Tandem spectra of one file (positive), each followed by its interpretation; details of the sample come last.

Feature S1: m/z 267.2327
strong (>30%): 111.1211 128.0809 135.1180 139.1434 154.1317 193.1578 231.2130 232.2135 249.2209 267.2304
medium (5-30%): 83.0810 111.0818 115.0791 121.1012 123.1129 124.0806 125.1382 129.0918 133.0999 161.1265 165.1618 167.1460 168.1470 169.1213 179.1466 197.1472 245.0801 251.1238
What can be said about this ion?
Ion formula probably C17H31O2+. tR 7.1 min.

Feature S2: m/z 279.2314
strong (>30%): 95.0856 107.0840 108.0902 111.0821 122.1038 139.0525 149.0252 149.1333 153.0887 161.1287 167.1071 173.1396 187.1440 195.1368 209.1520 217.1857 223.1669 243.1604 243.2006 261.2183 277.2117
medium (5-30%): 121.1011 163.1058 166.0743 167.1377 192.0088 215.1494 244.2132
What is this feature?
Small ions: 149.1333 C11H17+, 121.1011 C9H13+, 95.0856 C7H11+. tR 7.1 min.

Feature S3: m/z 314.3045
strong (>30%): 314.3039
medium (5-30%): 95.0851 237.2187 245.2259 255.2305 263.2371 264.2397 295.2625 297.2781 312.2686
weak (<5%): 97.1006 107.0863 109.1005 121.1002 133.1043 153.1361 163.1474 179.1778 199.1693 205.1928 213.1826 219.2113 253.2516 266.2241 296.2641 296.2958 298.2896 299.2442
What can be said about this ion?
Composition C19H40NO2+; not identified further. tR 7.2 min.

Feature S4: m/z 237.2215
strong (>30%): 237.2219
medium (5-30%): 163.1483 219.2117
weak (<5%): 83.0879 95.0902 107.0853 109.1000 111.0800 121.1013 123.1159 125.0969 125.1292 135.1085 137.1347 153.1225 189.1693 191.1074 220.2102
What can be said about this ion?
Ion formula probably C16H29O+. May be an in-source fragment. Confidence 0.72. tR 7.2 min.
Assigned peaks: 237.2219: precursor | 219.2117: C16H27+ (H2O lost) | 163.1483: C12H19+ (C4H10O lost) | 125.0969: C8H13O+ | 123.1159: C9H15+ | 121.1013: C9H13+ | 111.0800: C7H11O+ | 109.1000: C8H13+ | 107.0853: C8H11+

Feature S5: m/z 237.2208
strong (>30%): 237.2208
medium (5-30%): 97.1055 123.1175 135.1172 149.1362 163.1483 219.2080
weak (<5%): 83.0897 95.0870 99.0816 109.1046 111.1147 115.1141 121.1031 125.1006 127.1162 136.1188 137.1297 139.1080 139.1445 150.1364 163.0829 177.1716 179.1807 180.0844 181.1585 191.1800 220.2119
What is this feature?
Composition C16H29O+; not identified further. A better scan would help confirm this. tR 7.2 min.

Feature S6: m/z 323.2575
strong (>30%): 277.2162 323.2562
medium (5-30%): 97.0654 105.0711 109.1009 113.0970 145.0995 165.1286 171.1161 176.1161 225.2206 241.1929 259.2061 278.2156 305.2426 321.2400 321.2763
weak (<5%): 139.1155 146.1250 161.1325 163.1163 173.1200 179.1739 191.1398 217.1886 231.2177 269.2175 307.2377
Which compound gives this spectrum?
Likely formula C20H34O3 ([M+H]+, ion C20H35O3+). Confidence 0.75. tR 7.2 min.
Assigned peaks: 323.2562: precursor | 277.2162: C18H29O2+ (C2H6O lost) | 259.2061: C18H27O+ (C2H8O2 lost) | 225.2206: C15H29O+ (C5H6O2 lost) | 171.1161: C13H15+ | 165.1286: C11H17O+ | 161.1325: C12H17+ | 113.0970: C7H13O+ | 109.1009: C8H13+ | 105.0711: C8H9+ | 97.0654: C6H9O+

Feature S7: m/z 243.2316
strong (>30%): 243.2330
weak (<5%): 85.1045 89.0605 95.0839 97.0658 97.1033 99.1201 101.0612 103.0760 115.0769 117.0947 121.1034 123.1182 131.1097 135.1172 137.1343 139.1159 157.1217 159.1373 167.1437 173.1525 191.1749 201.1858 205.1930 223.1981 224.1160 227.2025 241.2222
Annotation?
Composition C15H31O2+; not identified further. tR 7.3 min.

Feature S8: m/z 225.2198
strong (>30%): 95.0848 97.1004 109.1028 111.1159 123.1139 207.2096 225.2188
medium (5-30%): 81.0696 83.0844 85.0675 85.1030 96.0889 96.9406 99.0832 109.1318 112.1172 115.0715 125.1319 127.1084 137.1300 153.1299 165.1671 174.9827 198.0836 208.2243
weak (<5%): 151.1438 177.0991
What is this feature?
Ranked ion formulas (unconfirmed): C15H29O+ (47% of fragment height). Under C15H29O+: fragments: 207.2096 C15H27+, 125.1319 C9H17+, 111.1159 C8H15+, 97.1004 C7H13+, 95.0848 C7H11+, 83.0844 C6H11+, 81.0696 C6H9+. Losses from the precursor: H2O to 207.2096. tR 7.3 min.

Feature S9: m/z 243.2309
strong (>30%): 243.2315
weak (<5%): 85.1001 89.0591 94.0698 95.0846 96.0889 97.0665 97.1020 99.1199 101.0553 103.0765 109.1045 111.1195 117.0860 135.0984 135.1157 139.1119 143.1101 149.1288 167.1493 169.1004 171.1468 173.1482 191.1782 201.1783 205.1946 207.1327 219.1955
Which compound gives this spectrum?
Composition C15H31O2+; not identified further. tR 7.3 min.

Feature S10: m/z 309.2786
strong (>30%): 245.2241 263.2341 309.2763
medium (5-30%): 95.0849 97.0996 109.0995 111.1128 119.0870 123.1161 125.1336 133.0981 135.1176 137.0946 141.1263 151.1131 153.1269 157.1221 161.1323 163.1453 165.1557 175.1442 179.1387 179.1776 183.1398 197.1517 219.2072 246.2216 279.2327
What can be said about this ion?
Composition C20H37O2+; not identified further. A better scan would help confirm this. tR 7.3 min.

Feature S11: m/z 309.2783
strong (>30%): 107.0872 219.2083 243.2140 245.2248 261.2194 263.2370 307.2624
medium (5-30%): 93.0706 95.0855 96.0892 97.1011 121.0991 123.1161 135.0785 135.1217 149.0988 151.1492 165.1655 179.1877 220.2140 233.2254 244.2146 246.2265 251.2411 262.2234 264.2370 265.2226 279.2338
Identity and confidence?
Ranked ion formulas (unconfirmed): C20H37O2+ (52% of fragment height). The first would be C20H36O2 as [M+H]+. Under C20H37O2+: fragments: 279.2338 C18H31O2+, 263.2370 C18H31O+, 261.2194 C18H29O+, 245.2248 C18H29+, 233.2254 C17H29+, 151.1492 C11H19+, 123.1161 C9H15+, 97.1011 C7H13+, 95.0855 C7H11+, 93.0706 C7H9+. Losses from the precursor: C2H6O to 263.2370. tR 7.4 min.

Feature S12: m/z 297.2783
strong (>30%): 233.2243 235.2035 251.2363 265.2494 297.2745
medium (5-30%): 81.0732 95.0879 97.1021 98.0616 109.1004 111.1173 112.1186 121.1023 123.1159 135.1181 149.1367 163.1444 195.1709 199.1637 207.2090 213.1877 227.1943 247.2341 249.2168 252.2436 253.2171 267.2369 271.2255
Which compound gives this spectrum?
Losses from the precursor: C2H6O to 251.2363. Small ions: 111.1173 C8H15+, 97.1021 C7H13+. tR 7.4 min.

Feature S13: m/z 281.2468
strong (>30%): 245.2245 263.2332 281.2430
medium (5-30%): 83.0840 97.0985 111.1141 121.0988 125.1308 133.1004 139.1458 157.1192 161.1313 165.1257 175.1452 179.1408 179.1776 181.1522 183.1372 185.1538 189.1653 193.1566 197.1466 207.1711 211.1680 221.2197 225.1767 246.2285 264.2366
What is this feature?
Composition C18H33O2+; not identified further. A better scan would help confirm this. tR 7.4 min.

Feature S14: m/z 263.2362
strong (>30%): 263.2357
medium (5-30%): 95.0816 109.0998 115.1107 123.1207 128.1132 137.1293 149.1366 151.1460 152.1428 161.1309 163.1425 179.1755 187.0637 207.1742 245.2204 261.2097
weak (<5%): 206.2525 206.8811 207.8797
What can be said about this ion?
Ion formula probably C18H31O+. tR 7.4 min.

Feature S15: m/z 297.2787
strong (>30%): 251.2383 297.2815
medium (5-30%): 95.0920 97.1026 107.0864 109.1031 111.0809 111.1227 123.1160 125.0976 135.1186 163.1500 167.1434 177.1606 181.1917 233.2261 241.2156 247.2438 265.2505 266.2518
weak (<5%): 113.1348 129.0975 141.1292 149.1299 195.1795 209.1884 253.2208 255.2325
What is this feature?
Likely formula C19H36O2 ([M+H]+, ion C19H37O2+). Class: Fatty Acyls. Confidence 0.75. tR 7.4 min.
Assigned peaks: 297.2815: precursor | 265.2505: C18H33O+ (CH4O lost) | 255.2325: C16H31O2+ (C3H6 lost) | 251.2383: C17H31O+ (C2H6O lost) | 247.2438: C18H31+ (CH6O2 lost) | 241.2156: C15H29O2+ (C4H8 lost) | 233.2261: C17H29+ (C2H8O2 lost) | 209.1884: C14H25O+ (C5H12O lost) | 167.1434: C11H19O+ | 123.1160: C9H15+ | 111.0809: C7H11O+ | 107.0864: C8H11+

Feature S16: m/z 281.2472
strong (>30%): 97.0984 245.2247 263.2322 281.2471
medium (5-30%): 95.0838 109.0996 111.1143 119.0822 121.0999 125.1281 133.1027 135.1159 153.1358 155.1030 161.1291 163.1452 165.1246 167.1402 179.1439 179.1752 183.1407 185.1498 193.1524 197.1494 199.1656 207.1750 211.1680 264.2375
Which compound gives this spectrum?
Composition C18H33O2+; not identified further. A better scan would help confirm this. Some main peaks are unassigned, so the spectrum may be mixed. tR 7.4 min.

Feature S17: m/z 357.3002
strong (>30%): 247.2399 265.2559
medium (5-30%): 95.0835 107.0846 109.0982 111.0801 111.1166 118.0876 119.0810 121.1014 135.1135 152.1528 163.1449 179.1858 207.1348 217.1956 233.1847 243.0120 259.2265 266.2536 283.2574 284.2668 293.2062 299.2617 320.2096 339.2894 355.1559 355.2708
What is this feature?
Composition C21H41O4+; not identified further. Some main peaks are unassigned, so the spectrum may be mixed. tR 7.4 min.

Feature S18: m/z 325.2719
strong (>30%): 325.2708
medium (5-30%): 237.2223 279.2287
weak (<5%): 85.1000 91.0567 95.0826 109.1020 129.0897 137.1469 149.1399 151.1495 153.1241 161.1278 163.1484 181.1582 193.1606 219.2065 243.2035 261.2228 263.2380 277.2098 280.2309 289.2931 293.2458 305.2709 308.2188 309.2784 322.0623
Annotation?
Composition C20H37O3+; not identified further. A better scan would help confirm this. tR 7.5 min.

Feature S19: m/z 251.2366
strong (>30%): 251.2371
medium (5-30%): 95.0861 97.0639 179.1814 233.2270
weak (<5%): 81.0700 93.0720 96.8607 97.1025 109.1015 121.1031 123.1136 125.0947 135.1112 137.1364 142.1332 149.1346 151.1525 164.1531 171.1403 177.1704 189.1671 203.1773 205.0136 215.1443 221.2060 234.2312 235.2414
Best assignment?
Composition C17H31O+; not identified further. May be an in-source fragment. tR 7.5 min.

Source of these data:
Source: Homo sapiens
MS platform: maXis
Study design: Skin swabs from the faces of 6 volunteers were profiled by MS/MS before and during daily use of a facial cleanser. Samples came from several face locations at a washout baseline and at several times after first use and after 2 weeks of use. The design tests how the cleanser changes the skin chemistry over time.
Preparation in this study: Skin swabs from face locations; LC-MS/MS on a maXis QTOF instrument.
Sample metadata: treatment: Colgate facial cleanser; time: day 14, 84 hours after use; material: facial skin swab
Study: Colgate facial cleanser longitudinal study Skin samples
